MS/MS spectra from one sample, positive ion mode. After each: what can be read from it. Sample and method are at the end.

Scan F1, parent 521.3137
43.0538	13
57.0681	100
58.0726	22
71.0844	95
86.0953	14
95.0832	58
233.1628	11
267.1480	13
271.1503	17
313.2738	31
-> Small ions: 86.0953 C5H12N+, 71.0844 C5H11+, 43.0538 C3H7+. No confident formula. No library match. Elutes at 9.2 min.

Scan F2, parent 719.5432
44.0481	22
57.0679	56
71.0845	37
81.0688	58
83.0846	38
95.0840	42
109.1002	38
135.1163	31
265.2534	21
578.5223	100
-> A weak lead: PE 34:1, C39H76NO8P, [M+H]+. What was isolated is the M+1 isotope of that ion. Confidence 0.62. Elutes at 10.5 min.

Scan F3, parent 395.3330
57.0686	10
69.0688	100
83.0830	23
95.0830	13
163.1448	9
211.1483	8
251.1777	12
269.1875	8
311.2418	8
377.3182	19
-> Ion C28H43O+, likely [M+H]+ of C28H42O; structure open. Likely class: Steroids and steroid derivatives. Confidence 0.72. Elutes at 8.4 min.
Peak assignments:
  57.0686 C4H9+
  69.0688 C5H9+
  251.1777 C19H23+
  269.1875 C19H25O+
  377.3182 C28H41+ loss of H2O
Candidates, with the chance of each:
  34% CC(C)C(C)C=CC(C)C1CC=C2C3=C(CCC21C)C1(C)CCC(O)CC1=CC3 as [M+H]+
  14% Cerevisterol, CC(C)C(C)C=CC(C)C1CCC2C3=CC(O)C4(O)CC(O)CCC4(C)C3CCC21C as [M+H-2H2O]+
  52% not listed

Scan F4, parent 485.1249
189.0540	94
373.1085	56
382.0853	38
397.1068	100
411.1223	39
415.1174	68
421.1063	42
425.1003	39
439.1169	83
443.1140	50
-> No confident formula. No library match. Elutes at 8.5 min.

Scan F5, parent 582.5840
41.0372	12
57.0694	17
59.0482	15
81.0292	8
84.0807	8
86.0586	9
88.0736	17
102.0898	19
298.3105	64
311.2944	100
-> The ion is C37H76NO3+. A better scan would help confirm this. Elutes at 9.7 min.

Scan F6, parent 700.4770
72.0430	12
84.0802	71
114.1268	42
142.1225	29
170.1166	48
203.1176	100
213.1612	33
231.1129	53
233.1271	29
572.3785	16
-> Small ions: 170.1166 C9H16NO2+, 142.1225 C8H16NO+, 114.1268 C7H16N+, 84.0802 C5H10N+, 72.0430 C3H6NO+. Possible markers: 84.0802 (lysine or pipecolate immonium). No confident formula. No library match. Elutes at 8.2 min.

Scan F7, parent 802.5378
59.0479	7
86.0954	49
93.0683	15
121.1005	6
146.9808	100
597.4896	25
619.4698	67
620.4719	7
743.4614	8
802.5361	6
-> Tentative composition C44H78NNaO8P+. Confidence 0.78. Elutes at 9.8 min.
Peak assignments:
  59.0479 C3H7O+
  86.0954 C5H12N+
  93.0683 C7H9+
  121.1005 C9H13+
  146.9808 C2H5NaO4P+
  619.4698 C41H63O4+
  802.5361 C44H78NNaO8P+ (precursor)

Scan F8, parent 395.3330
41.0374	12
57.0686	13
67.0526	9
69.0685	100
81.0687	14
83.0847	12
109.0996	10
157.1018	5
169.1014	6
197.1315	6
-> Ion C28H43O+, likely [M+H]+ of C28H42O; structure open. Confidence 0.79. Elutes at 9.4 min.
Peak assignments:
  41.0374 C3H5+
  57.0686 C4H9+
  69.0685 C5H9+
  81.0687 C6H9+
  83.0847 C6H11+
  109.0996 C8H13+
  197.1315 C15H17+
Candidates, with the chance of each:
  30% CC(C)C(C)C=CC(C)C1CC=C2C3=C(CCC21C)C1(C)CCC(O)CC1=CC3 as [M+H]+
  8% Cc1c2c(cc3c1CCC1(C)C3CCC1C(C)C=CC(C)C(C)C)CC(O)CC2 as [M+H]+
  5% Cerevisterol, CC(C)C(C)C=CC(C)C1CCC2C3=CC(O)C4(O)CC(O)CCC4(C)C3CCC21C as [M+H-2H2O]+
  57% not listed

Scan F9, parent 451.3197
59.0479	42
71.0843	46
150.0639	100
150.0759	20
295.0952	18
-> Small ions: 71.0843 C5H11+, 59.0479 C3H7O+. No confident formula. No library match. Elutes at 8.9 min.

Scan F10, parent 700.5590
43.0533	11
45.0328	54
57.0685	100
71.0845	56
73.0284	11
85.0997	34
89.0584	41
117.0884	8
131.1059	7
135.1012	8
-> [M+NH4]+ of C36H74O11; a weak lead is CCCCCCCCCCCCCCCCOCCOCCOCCOCCOCCOCCOCCOCCOCCOCCO or something close to it. Confidence 0.52. Elutes at 8.8 min.
Peak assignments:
  43.0533 C3H7+
  45.0328 C2H5O+
  57.0685 C4H9+
  71.0845 C5H11+
  73.0284 C3H5O2+
  85.0997 C6H13+
  89.0584 C4H9O2+
  131.1059 C7H15O2+
  135.1012 C6H15O3+
Candidates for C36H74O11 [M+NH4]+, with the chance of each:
  10% CCCCCCCCCCCCOCC(C)OCC(C)OCC(C)OCC(C)OCCOCCOCCOCCOCCOCCO
  9% CCCCCCCCCCCCOCCOCCOCCOCCOCCOCCOCCOCCOCCOCCOCCCC
  8% CCCCCCCCCCCCCCCCOCCOCCOCCOCCOCCOCCOCCOCCOCCOCCO
  73% not listed

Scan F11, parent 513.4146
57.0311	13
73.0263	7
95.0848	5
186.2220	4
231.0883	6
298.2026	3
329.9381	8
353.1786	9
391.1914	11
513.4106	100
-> Small ions: 95.0848 C7H11+. No confident formula. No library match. Elutes at 9.7 min.

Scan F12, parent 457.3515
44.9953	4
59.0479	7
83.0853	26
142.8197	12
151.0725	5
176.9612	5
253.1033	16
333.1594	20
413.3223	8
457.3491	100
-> Small ions: 83.0853 C6H11+, 59.0479 C3H7O+. No confident formula. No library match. Elutes at 8.4 min.

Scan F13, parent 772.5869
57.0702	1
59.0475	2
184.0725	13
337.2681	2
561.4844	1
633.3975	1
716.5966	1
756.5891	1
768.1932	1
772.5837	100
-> Tentative composition C43H83NO8P+. Confidence 0.76. Elutes at 10.5 min.
Peak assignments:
  57.0702 C4H9+
  184.0725 C5H15NO4P+
  561.4844 C36H65O4+
  772.5837 C43H83NO8P+ (precursor)

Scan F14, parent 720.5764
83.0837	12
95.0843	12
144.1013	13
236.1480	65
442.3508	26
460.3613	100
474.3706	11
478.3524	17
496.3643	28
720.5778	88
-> Small ions: 144.1013 C7H14NO2+, 95.0843 C7H11+. No confident formula. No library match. Elutes at 10.6 min.

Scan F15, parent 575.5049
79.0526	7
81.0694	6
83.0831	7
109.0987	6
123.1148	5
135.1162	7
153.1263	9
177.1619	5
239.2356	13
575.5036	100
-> Small ions: 135.1162 C10H15+, 81.0694 C6H9+. No confident formula. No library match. Elutes at 11.1 min.

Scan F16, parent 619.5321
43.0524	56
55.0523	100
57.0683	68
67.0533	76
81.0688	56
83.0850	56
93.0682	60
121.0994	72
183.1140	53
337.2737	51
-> Ion C39H71O5+, likely [M+H]+ of C39H70O5; structure open. Elutes at 11.1 min.

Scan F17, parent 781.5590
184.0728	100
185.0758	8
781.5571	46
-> Likely the lipid PC 36:5 (C44H78NO8P, [M+H]+). What was isolated is the M+1 isotope of that ion. Confidence 0.89. Elutes at 10.0 min.

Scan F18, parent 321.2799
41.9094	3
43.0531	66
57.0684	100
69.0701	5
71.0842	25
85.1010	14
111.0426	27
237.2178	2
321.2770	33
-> Ion C21H37O2+, likely [M+H]+ of C21H36O2; structure open. Confidence 1.00. Elutes at 9.2 min.
Peak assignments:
  43.0531 C3H7+
  69.0701 C5H9+
  71.0842 C5H11+
  85.1010 C6H13+
  111.0426 C6H7O2+
  321.2770 C21H37O2+ (precursor)
Candidates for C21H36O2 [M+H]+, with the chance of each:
  27% Adipostatin A, CCCCCCCCCCCCCCCc1cc(O)cc(O)c1
  9% 3-Pentadecylcatechol, CCCCCCCCCCCCCCCc1cccc(O)c1O
  5% 2-(3,7,11-trimethyldodecyl)benzene-1,4-diol, CC(C)CCCC(C)CCCC(C)CCc1cc(O)ccc1O
  3% Adipostatin B, CC(C)CCCCCCCCCCCCc1cc(O)cc(O)c1
  56% not listed

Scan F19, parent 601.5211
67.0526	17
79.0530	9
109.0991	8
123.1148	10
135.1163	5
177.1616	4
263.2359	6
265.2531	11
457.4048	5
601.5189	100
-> Small ions: 135.1163 C10H15+, 79.0530 C6H7+. No confident formula. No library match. Elutes at 11.1 min.

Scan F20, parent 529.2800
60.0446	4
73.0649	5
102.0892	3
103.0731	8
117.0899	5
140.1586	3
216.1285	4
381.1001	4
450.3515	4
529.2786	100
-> Small ions: 73.0649 C4H9O+, 60.0446 C2H6NO+. No confident formula. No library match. Elutes at 9.4 min.

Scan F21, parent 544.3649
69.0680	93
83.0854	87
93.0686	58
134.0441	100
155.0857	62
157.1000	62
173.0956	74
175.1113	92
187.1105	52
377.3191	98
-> Ion C32H50NO6+, likely [M+H]+ of C32H49NO6; structure open. A better scan would help confirm this. Confidence 0.72. Elutes at 8.1 min.
Peak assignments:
  83.0854 C6H11+
  93.0686 C7H9+
  134.0441 C4H8NO4+
  157.1000 C12H13+
  173.0956 C12H13O+
  175.1113 C12H15O+
  187.1105 C13H15O+
  377.3191 C28H41+

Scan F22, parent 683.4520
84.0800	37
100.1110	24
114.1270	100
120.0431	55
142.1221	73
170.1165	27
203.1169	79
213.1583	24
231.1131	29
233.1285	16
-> Small ions: 142.1221 C8H16NO+, 114.1270 C7H16N+, 100.1110 C6H14N+, 84.0800 C5H10N+. Possible markers: 84.0800 (lysine or pipecolate immonium). No confident formula. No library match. Elutes at 8.2 min.

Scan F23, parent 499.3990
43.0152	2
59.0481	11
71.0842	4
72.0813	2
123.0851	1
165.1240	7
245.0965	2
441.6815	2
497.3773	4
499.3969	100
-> Small ions: 71.0842 C5H11+, 59.0481 C3H7O+. No confident formula. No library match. Elutes at 9.4 min.

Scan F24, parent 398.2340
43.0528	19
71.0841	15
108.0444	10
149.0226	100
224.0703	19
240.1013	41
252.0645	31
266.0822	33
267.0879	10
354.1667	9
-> [M+H]+ of C24H31NO4; best candidate, uncertain: Diethylamino hydroxybenzoyl hexyl benzoate, CCCCCCOC(=O)c1ccccc1C(=O)c1ccc(N(CC)CC)cc1O. Likely class: Benzene and substituted derivatives. Confidence 0.62. Elutes at 9.0 min.
Peak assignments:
  71.0841 C5H11+
  108.0444 C6H6NO+
  149.0226 C8H5O3+
  240.1013 C15H14NO2+
  354.1667 C21H24NO4+ loss of C3H8
Candidates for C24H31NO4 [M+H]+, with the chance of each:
  62% Diethylamino hydroxybenzoyl hexyl benzoate, CCCCCCOC(=O)c1ccccc1C(=O)c1ccc(N(CC)CC)cc1O
  3% hexyl 2-[3-(diethylamino)-2-hydroxybenzoyl]benzoate, CCCCCCOC(=O)c1ccccc1C(=O)c1cccc(N(CC)CC)c1O
  35% not listed

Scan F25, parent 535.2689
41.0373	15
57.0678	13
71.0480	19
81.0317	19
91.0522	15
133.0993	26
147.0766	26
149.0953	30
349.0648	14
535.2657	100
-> Tentative composition C30H40NaO7+. A better scan would help confirm this. Confidence 0.78. Elutes at 9.1 min.
Peak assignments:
  71.0480 C4H7O+
  133.0993 C10H13+
  147.0766 C8H12NaO+
  149.0953 C10H13O+
  349.0648 C18H14NaO6+
  535.2657 C30H40NaO7+ (precursor)
Candidates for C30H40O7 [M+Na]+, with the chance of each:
  15% CC(=O)OC1C2C(C)(C)C(=O)C=CC2(C)C2CCC3(C)C(=CCC3C3COC(=O)C3)C2(C)C1OC(C)=O
  4% CC(=CC(O)CC(C)C1CC(=O)C2(C)C3=C(C(=O)CC12C)C1(C)CCC(=O)C(C)(C)C1CC3=O)C(=O)O
  4% CCCC=CC=CC=CC(=O)OC12CC(C)C34C=C(C)C(O)C3(O)C(O)C(CO)=CC(C4=O)C1C2(C)C
  77% not listed

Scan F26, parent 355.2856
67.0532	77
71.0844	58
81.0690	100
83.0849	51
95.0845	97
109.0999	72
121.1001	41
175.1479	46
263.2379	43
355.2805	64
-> Ion C21H39O4+, likely [M+H]+ of C21H38O4; structure open. Confidence 0.95. Elutes at 8.2 min.
Peak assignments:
  67.0532 C5H7+
  71.0844 C5H11+
  81.0690 C6H9+
  83.0849 C6H11+
  95.0845 C7H11+
  109.0999 C8H13+
  121.1001 C9H13+
  355.2805 C21H39O4+ (precursor)

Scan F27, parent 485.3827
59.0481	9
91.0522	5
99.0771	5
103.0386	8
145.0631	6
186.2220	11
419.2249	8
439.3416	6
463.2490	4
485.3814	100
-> Small ions: 103.0386 C4H7O3+, 59.0481 C3H7O+. No confident formula. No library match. Elutes at 9.0 min.

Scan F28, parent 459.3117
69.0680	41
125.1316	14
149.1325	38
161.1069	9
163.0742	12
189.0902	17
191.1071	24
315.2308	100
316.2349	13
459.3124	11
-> Ion C28H43O5+, likely [M+H]+ of C28H42O5; structure open. A better scan would help confirm this. Confidence 0.81. Elutes at 8.9 min.
Peak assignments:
  125.1316 C9H17+
  163.0742 C10H11O2+
  189.0902 C12H13O2+
  315.2308 C21H31O2+
  459.3124 C28H43O5+ (precursor)
Candidates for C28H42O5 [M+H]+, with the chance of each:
  34% Chaxine B, CC(C)C(C)C=CC(C)C1CCC2C(=CC(=O)OC3(C)CCC(O)CC3=O)C(=O)CCC21C
  17% CC(C)C(C)C=CC(C)C1CCC2C(=CC(=O)OC3CCC(C)(O)C(=O)C3)C(=O)CCC21C
  49% not listed

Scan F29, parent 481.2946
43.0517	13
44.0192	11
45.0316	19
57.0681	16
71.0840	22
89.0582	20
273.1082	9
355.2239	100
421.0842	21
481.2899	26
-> Tentative composition C28H42NaO5+. A better scan would help confirm this. Confidence 0.62. Elutes at 8.9 min.
Peak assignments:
  71.0840 C5H11+
  273.1082 C14H18NaO4+
  481.2899 C28H42NaO5+ (precursor)
Candidates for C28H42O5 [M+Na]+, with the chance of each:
  22% Chaxine B, CC(C)C(C)C=CC(C)C1CCC2C(=CC(=O)OC3(C)CCC(O)CC3=O)C(=O)CCC21C
  3% CC(C)C(C)C=CC(C)C1CCC2C(=CC(=O)OC3CCC(C)(O)C(=O)C3)C(=O)CCC21C
  75% not listed

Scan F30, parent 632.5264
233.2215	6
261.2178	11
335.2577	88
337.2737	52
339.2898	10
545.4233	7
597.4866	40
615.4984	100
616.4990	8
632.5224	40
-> The ion is C39H70NO5+. Confidence 1.00. Elutes at 10.8 min.
Peak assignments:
  261.2178 C18H29O+
  337.2737 C24H35N+•
  339.2898 C24H37N+•
  597.4866 C39H65O4+ loss of H2O + NH3
  632.5224 C39H70NO5+ (precursor)

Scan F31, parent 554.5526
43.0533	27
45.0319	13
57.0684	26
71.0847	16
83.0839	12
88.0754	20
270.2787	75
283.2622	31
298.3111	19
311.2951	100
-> Small ions: 88.0754 C4H10NO+, 71.0847 C5H11+, 43.0533 C3H7+. No confident formula. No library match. Elutes at 8.5 min.

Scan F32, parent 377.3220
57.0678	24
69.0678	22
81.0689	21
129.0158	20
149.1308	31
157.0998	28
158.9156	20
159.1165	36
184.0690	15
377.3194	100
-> Tentative composition C28H41+. Another ion of the same compound would help confirm this. Confidence 0.89. Elutes at 9.3 min.
Peak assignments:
  81.0689 C6H9+
  149.1308 C11H17+
  157.0998 C12H13+
  159.1165 C12H15+
  377.3194 C28H41+ (precursor)

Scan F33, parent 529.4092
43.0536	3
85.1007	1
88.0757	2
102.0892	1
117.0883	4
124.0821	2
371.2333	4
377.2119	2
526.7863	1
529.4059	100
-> Small ions: 88.0757 C4H10NO+, 85.1007 C6H13+, 43.0536 C3H7+. No confident formula. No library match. Elutes at 9.0 min.

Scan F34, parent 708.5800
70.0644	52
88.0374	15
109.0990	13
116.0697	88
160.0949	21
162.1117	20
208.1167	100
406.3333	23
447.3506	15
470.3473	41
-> Small ions: 162.1117 C7H16NO3+, 116.0697 C5H10NO2+, 70.0644 C4H8N+. Possible markers: 70.0644 (proline immonium). No confident formula. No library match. Elutes at 11.5 min.

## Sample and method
Organism: Aspergillus christenseniae
Mass spectrometer: 6545 Q-TOF LC/MS
Study design: Screening of filamentous fungi for production of quinones (toluquinone, terreic acid, anthraquinones) on several agar and liquid media. Extracts of colonies, agar or supernatant were analysed by UHPLC-DAD-QTOF MS to see which strains and media yield the quinones.
Strain: IBT 22043
Setting: agar plate screening
Medium: malt extract autolysate agar (Oxoid)
Study: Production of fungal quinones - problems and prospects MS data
Tags: Penicillium, quinones, toluquinone, terreic acid, anthraquinones
